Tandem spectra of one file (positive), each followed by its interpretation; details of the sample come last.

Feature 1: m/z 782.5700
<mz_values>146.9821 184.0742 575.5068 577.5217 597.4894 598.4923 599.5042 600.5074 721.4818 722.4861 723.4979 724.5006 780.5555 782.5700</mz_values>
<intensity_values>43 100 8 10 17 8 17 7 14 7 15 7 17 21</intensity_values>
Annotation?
Best ion formula, uncertain: C42H82NNaO8P+. Class: Glycerophospholipids. Estimated probability 0.86. Elutes at 500 s.
Peaks: 146.9821: C2H5NaO4P+; 184.0742: C12H10NO+; 577.5217: C40H67NO+•; 599.5042: C39H67O4+; 782.5700: C42H82NNaO8P+ precursor

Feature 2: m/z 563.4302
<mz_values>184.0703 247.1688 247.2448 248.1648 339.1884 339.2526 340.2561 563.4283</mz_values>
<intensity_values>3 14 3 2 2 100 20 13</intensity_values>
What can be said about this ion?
Best ion formula, uncertain: C32H60NaO6+. Estimated probability 0.59. Elutes at 503 s.
Peaks: 247.1688: C16H23O2+; 339.2526: C20H35O4+; 563.4283: C32H60NaO6+ precursor

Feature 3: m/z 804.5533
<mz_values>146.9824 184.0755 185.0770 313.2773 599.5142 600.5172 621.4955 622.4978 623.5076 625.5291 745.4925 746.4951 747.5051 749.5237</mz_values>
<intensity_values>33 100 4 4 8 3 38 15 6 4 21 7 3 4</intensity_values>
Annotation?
Likely the lipid PC 38:7 (C46H78NO8P, [M+H]+). A better scan would help confirm this. Estimated probability 0.88. Elutes at 531 s.
Peaks: 184.0755: C12H10NO+; 621.4955: C38H70O4P+

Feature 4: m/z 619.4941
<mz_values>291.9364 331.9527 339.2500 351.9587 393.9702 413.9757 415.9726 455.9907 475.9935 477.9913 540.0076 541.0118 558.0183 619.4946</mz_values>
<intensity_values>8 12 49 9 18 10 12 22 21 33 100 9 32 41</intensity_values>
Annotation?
Best ion formula, uncertain: C36H68NaO6+. Another ion of the same compound would help confirm this. Some main peaks are unassigned, so the spectrum may be mixed. Elutes at 551 s.

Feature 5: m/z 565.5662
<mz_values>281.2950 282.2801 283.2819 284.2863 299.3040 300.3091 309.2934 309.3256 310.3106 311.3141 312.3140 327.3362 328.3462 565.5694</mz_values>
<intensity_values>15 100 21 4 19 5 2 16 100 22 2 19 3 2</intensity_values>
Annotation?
The ion is C36H73N2O2+. Class: Fatty Acyls. Estimated probability 1.00. Elutes at 561 s.
Peaks: 281.2950: C18H37N2+; 299.3040: C18H39N2O+; 309.3256: C20H41N2+; 310.3106: C20H40NO+; 327.3362: C20H43N2O+; 565.5694: C36H73N2O2+ precursor

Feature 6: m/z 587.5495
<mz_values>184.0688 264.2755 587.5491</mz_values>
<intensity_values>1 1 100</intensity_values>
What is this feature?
The ion is C36H72N2NaO2+. Another ion of the same compound would help confirm this. Elutes at 563 s.

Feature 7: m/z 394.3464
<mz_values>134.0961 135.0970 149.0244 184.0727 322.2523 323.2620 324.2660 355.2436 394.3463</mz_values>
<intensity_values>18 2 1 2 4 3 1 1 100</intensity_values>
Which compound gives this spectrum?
[M+H]+ of C28H43N, probably DODPA, CC(C)(C)CC(C)(C)c1ccc(Nc2ccc(C(C)(C)CC(C)(C)C)cc2)cc1. Class: Benzene and substituted derivatives. Estimated probability 0.70. Elutes at 579 s.
Possible structures for C28H43N [M+H]+ (probability): DODPA, CC(C)(C)CC(C)(C)c1ccc(Nc2ccc(C(C)(C)CC(C)(C)C)cc2)cc1: 70%; CCCCCC(C)(C)c1ccc(Nc2ccc(C(C)(C)CCCCC)cc2)cc1: 12%; CCC(C)(C)C(C)(C)c1ccc(Nc2ccc(C(C)(C)C(C)(C)CC)cc2)cc1: 4%; other: 14%
Peaks: 134.0961: C9H12N+; 322.2523: C23H32N+ from *C(C)(C)c1ccc(Nc2ccc(C(C)(C)CC(C)(C)C)cc2)cc1; 394.3463: C28H44N+ precursor

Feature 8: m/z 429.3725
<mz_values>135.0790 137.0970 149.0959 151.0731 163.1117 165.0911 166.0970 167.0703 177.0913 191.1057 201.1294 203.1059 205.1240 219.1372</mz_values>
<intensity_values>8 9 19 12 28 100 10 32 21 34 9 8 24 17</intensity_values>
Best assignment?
Best ion formula, uncertain: C29H49O2+. Estimated probability 0.58. Elutes at 589 s.
Possible structures (probability): Cc1c(C)c2c(c(C)c1O)C=CC(C)(CCCC(C)CCCC(C)CCCC(C)C)O2 as [M+H]+: 30%; Tocopherylquinone, CC1=C(C)C(=O)C(CCC(C)(O)CCCC(C)CCCC(C)CCCC(C)C)=C(C)C1=O as [M+H-H2O]+: 7%; other: 63%
Peaks: 135.0790: C9H11O+; 149.0959: C10H13O+; 163.1117: C11H15O+; 165.0911: C10H13O2+; 177.0913: C11H13O2+; 191.1057: C12H15O2+; 203.1059: C13H15O2+; 219.1372: C14H19O2+

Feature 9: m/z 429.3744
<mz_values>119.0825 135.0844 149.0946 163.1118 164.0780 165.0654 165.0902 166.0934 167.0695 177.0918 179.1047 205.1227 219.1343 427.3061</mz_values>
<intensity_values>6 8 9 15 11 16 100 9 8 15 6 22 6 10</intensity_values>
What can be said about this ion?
Ion C29H49O2+, likely [M+H]+ of C29H48O2; structure open. A better scan would help confirm this. Estimated probability 0.76. Elutes at 621 s.
Possible structures for C29H48O2 [M+H]+ (probability): Cc1c(C)c2c(c(C)c1O)CCC(C)(C=CCC(C)CCCC(C)CCCC(C)C)O2: 15%; Cc1c(C)c2c(c(C)c1O)CCC(C)(CCCC(C)CCCC(C)CCC1CC1C)O2: 4%; C=C(C)C(CCC(C)CCCC(C)C)CCC1(C)CCc2c(C)c(O)c(C)c(C)c2O1: 4%; CCCCCCCCCCCCCC=CCC1(C)CCc2c(C)c(O)c(C)c(C)c2O1: 3%; other: 74%
Peaks: 149.0946: C10H13O+; 163.1118: C11H15O+; 165.0902: C10H13O2+; 179.1047: C11H15O2+; 205.1227: C13H17O2+

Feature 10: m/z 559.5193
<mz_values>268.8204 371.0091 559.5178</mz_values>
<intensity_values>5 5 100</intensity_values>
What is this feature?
Best ion formula, uncertain: C34H68N2NaO2+. Another ion of the same compound would help confirm this. Elutes at 671 s.

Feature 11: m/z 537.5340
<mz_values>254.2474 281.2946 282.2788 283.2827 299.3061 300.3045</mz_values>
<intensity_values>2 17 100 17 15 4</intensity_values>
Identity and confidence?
Tentatively N-[2-(hexadecanoylamino)ethyl]hexadecanamide, CCCCCCCCCCCCCCCC(=O)NCCNC(=O)CCCCCCCCCCCCCCC or a related isomer (C34H68N2O2, [M+H]+). Class: Fatty Acyls. Estimated probability 0.68. Elutes at 676 s.
Possible structures for C34H68N2O2 [M+H]+ (probability): N-[2-(hexadecanoylamino)ethyl]hexadecanamide, CCCCCCCCCCCCCCCC(=O)NCCNC(=O)CCCCCCCCCCCCCCC: 68%; other: 32%
Peaks: 281.2946: C18H37N2+; 282.2788: C18H36NO+; 299.3061: C18H39N2O+

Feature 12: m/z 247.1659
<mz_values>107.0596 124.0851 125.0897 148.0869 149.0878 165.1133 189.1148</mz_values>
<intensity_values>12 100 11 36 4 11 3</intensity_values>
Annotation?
Best ion formula, uncertain: C12H19N6+. The call may need more than this one scan. Some main peaks are unassigned, so the spectrum may be mixed. Elutes at 728 s.

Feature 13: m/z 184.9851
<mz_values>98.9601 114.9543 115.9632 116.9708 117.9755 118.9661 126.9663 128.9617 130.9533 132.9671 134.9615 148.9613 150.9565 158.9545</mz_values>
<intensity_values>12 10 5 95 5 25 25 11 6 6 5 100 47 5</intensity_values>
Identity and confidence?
Likely inorganic or metal-containing ion. Estimated probability 0.80. Elutes at 734 s.

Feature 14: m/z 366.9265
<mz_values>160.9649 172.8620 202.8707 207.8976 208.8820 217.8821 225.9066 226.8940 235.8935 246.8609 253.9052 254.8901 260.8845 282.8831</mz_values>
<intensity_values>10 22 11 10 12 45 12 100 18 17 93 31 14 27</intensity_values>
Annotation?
Likely inorganic or metal-containing ion. Estimated probability 0.80. Elutes at 743 s.

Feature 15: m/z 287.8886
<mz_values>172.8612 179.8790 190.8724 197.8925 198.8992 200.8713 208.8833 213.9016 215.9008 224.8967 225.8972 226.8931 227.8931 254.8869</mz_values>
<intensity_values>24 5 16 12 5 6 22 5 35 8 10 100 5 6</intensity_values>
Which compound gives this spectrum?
Likely inorganic or metal-containing ion. Estimated probability 0.80. Elutes at 746 s.

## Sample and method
Source: Homo sapiens
Instrument: maXis
Material: plasma
Title: S aureus infection biomarkers
